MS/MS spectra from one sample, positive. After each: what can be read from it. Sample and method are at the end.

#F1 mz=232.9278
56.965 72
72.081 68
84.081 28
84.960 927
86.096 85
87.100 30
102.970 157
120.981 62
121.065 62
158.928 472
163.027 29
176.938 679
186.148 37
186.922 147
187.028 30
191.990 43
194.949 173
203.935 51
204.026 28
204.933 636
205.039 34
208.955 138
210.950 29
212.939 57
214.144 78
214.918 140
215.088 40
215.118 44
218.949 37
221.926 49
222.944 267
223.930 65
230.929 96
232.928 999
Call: Reads as inorganic or metal-containing ion. tR 1.0 min.

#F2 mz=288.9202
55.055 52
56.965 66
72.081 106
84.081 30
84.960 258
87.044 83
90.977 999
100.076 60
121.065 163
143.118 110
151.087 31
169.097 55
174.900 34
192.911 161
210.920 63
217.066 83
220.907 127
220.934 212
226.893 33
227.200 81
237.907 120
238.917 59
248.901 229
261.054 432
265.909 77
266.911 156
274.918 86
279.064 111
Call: Reads as inorganic or metal-containing ion. A better scan would help confirm this. tR 1.0 min.

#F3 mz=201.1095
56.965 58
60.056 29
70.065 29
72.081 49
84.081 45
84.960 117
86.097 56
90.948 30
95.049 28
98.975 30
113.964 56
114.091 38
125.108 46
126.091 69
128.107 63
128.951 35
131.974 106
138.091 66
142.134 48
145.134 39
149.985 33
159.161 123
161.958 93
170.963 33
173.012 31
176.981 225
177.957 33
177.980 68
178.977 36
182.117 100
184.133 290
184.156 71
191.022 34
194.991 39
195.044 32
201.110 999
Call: Fragments with one fitting formula: 128.107 C7H14NO+, 126.091 C7H12NO+, 125.108 C7H13N2+, 84.081 C5H10N+, 72.081 C4H10N+, 70.065 C4H8N+. Commonly read as 84.081 (lysine or pipecolate immonium), though other structures fit. tR 1.0 min.

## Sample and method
Organism: Homo sapiens
Mass spectrometer: Q Exactive
Study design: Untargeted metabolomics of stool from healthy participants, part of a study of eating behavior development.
Method: C18 RP-UHPLC, Q Exactive, positive mode
Material: stool
Clinical group: healthy
Extract: ethanol-water (9:1)
Data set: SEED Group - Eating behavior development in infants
Tags: Metabolomics
